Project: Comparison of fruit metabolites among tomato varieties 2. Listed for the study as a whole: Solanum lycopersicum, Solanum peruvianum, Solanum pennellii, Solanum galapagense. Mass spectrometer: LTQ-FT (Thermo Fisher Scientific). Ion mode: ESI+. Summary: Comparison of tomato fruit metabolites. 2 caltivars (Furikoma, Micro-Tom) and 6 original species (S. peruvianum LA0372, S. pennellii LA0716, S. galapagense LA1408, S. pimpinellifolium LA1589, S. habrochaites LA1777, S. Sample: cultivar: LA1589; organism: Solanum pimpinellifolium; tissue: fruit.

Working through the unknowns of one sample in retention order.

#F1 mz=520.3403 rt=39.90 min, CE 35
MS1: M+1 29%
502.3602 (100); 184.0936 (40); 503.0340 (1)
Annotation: Tentative composition C26H51NO7P+. A better scan would help confirm this. Much of the strong signal is not assigned to this ion.

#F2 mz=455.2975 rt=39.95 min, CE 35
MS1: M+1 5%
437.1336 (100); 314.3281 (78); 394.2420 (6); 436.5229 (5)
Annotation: Tentative composition C21H45NO7P+. The selected precursor is its M+1 isotope peak.

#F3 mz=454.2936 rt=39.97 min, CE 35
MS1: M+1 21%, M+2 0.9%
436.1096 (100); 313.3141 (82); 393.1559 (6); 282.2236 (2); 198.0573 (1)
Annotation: Tentative composition C21H45NO7P+. A better scan would help confirm this. Much of the strong signal is not assigned to this ion.

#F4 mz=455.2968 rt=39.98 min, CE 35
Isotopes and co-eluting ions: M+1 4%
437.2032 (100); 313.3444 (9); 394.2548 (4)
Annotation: Tentative composition C21H45NO7P+. The selected precursor is its M+1 isotope peak.

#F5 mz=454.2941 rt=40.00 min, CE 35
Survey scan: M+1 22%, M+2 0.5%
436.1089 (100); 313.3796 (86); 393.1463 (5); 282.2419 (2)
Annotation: Tentative composition C21H45NO7P+. A better scan would help confirm this. Much of the strong signal is not assigned to this ion.

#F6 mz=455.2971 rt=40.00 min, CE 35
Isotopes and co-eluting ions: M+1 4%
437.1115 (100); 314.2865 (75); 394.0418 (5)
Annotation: Tentative composition C21H45NO7P+. The selected precursor is its M+1 isotope peak.

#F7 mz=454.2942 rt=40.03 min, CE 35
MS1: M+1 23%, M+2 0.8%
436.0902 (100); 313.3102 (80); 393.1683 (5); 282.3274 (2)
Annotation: Tentative composition C21H45NO7P+. A better scan would help confirm this. Much of the strong signal is not assigned to this ion.

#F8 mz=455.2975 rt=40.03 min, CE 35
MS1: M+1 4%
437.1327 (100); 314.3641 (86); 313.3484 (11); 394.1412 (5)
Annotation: Tentative composition C21H45NO7P+. The selected precursor is its M+1 isotope peak.

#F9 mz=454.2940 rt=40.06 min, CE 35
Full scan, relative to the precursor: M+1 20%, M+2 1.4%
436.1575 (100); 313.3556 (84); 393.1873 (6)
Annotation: Tentative composition C21H45NO7P+. A better scan would help confirm this. Much of the strong signal is not assigned to this ion.

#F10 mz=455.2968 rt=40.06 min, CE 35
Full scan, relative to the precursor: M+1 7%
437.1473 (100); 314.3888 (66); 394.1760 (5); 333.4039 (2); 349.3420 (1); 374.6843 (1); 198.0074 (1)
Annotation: Tentative composition C21H45NO7P+. The selected precursor is its M+1 isotope peak.

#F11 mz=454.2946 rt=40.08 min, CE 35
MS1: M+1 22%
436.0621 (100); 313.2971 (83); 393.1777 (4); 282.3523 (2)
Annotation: Tentative composition C21H45NO7P+. A better scan would help confirm this. Much of the strong signal is not assigned to this ion.

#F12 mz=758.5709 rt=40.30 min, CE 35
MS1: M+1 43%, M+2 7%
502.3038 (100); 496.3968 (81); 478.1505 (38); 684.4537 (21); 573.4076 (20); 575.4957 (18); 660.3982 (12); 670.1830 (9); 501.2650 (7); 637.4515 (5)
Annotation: Tentatively the lipid PC 34:2 (C42H80NO8P, [M+H]+). Estimated probability 0.65.
Peak formulas, by exact mass: 496.3968 C29H54NO5+

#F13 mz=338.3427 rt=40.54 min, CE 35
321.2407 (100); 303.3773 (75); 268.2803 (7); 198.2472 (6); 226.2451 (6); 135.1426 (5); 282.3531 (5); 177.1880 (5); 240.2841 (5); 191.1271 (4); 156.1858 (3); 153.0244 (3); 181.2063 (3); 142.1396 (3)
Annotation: Composition C22H44NO+; not identified further. A better scan would help confirm this. Much of the strong signal is not assigned to this ion.

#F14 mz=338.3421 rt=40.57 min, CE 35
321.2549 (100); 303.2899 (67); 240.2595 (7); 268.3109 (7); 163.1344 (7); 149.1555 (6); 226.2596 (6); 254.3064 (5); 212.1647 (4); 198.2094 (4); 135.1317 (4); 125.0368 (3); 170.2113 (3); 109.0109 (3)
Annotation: Composition C22H44NO+; not identified further. A better scan would help confirm this. Much of the strong signal is not assigned to this ion.

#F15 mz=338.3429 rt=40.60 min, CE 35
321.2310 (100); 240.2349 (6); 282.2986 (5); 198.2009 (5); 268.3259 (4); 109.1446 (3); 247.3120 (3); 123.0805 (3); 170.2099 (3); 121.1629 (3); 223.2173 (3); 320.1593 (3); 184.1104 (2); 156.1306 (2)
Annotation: Composition C22H44NO+; not identified further. A better scan would help confirm this. Much of the strong signal is not assigned to this ion.
